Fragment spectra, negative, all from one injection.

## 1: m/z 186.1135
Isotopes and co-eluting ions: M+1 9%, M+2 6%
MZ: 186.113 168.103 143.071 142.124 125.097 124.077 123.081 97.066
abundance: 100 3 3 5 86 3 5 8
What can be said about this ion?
Tentatively 9-amino-9-oxononanoic acid, NC(=O)CCCCCCCC(=O)O or a related isomer (C9H17NO3, [M-H]-). Confidence 0.51. Elutes at 1.8 min. Energy setting: 40.
Structure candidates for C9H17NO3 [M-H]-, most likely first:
- 9-amino-9-oxononanoic acid, NC(=O)CCCCCCCC(=O)O 35%
- 8-amino-2-methyl-8-oxooctanoic acid, CC(CCCCCC(N)=O)C(=O)O 4%
- none of these 61%
Annotated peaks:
- m/z 97.066 C6H9O- (loss of C3H7NO2)
- m/z 123.081 C8H11O- (loss of CH5NO2)
- m/z 125.097 C8H13O- (loss of CH3NO2)
- m/z 142.124 C8H16NO- (loss of CO2)
- m/z 186.113 C9H16NO3- (precursor)

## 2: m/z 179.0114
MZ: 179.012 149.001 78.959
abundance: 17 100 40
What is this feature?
Likely formula C5H9O5P ([M-H]-, ion C5H8O5P-). Confidence 0.79. Elutes at 1.8 min. Energy setting: 40.
Structure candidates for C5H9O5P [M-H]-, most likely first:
- O=P12OCC(CO)(CO1)CO2 28%
- phosphono 3-methylbut-2-enoate, CC(C)=CC(=O)OP(=O)(O)O 10%
- [hydroxy(prop-2-enoxy)phosphoryl] acetate, C=CCOP(=O)(O)OC(C)=O 7%
- CC1CCOP(=O)(O)OC1=O 3%
- none of these 52%
Annotated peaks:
- m/z 78.959 O3P-
- m/z 149.001 C4H6O4P- (loss of CH2O)
- m/z 179.012 C5H8O5P- (precursor)

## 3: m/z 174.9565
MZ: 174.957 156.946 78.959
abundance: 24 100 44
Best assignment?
Likely Medronic acid, O=P(O)(O)CP(=O)(O)O (CH6O6P2, [M-H]-). Likely class: Organic phosphonic acids and derivatives. Confidence 0.81. Elutes at 1.8 min. Energy setting: 40.
Structure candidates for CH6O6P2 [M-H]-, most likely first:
- Medronic acid, O=P(O)(O)CP(=O)(O)O 81%
- none of these 19%
Annotated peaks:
- m/z 78.959 O3P- metaphosphate
- m/z 156.946 CH3O5P2- (loss of H2O)
- m/z 174.957 CH5O6P2- (precursor)

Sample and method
MS platform: Thermo Q Exactive HF-X Orbitrap
Study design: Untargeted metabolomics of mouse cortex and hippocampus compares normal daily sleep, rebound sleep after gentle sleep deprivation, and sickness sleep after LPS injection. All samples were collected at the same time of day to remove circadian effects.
Run type: pooled QC
Method: data-dependent MS/MS, negative mode
This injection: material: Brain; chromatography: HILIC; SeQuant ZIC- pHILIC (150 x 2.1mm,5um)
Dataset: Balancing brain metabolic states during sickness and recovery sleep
